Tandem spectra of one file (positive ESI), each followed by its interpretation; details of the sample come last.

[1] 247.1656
82.066 11 C5H8N+
98.984 100
113.000 15
128.071 50 C6H10NO2+
142.087 45 C7H12NO2+
156.066 17
164.921 9
173.021 37
188.092 64 C8H14NO4+
247.166 52 C11H23N2O4+ (precursor)
Result: Ion formula C11H23N2O4+; adduct and structure open. Retention time: 0.6 min.

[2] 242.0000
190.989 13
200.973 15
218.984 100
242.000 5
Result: Likely inorganic or metal-containing ion. Retention time: 0.6 min.

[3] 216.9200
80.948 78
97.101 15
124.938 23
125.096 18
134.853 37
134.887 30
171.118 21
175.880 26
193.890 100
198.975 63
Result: Likely inorganic or metal-containing ion. A better scan would help confirm this. Retention time: 0.6 min.

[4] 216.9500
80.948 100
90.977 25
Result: Likely inorganic or metal-containing ion. Retention time: 0.6 min.

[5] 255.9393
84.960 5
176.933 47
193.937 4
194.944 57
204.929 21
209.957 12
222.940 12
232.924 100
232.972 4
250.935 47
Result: Likely inorganic or metal-containing ion. Retention time: 0.6 min.

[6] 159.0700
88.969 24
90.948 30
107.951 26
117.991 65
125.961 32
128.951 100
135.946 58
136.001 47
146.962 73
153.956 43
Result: Likely inorganic or metal-containing ion. Retention time: 0.5 min.

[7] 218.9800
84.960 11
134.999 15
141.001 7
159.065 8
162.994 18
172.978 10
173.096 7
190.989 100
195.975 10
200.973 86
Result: Likely inorganic or metal-containing ion. A better scan would help confirm this. Retention time: 0.6 min.

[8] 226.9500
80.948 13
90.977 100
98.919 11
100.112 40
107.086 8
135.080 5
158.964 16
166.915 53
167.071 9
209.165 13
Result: Likely inorganic or metal-containing ion. A better scan would help confirm this. Retention time: 0.6 min.

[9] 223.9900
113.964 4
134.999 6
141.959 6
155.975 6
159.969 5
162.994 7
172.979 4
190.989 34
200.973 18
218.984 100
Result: Likely inorganic or metal-containing ion. Retention time: 0.6 min.

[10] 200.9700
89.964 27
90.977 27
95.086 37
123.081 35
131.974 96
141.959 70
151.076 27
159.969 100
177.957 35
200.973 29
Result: Reads as iron adduct ion (FeC3H8NO4Na+). A better scan would help confirm this. Retention time: 0.6 min.

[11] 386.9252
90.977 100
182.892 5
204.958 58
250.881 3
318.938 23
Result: Likely inorganic or metal-containing ion. Retention time: 0.6 min.

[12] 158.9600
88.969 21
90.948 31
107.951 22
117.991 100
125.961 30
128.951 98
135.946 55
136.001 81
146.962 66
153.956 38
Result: Likely inorganic or metal-containing ion. A better scan would help confirm this. Retention time: 0.5 min.

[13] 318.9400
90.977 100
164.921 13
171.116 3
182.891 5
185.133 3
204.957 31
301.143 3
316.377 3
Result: Likely inorganic or metal-containing ion. Retention time: 0.6 min.

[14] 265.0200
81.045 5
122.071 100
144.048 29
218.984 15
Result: Likely inorganic or metal-containing ion. A better scan would help confirm this. Retention time: 0.6 min.

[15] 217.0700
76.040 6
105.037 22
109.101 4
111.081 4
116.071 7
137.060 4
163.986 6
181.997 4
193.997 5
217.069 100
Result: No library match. No confident formula. Fragments with one fitting formula: 137.060 C8H9O2+, 111.081 C7H11O+, 76.040 C2H6NO2+. Retention time: 0.6 min.

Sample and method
Source given for the study: environmental samples
MS platform: Q Exactive
Material: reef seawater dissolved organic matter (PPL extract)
Extract: solid-phase extraction (PPL)
Setting: coral reef, Moorea
Data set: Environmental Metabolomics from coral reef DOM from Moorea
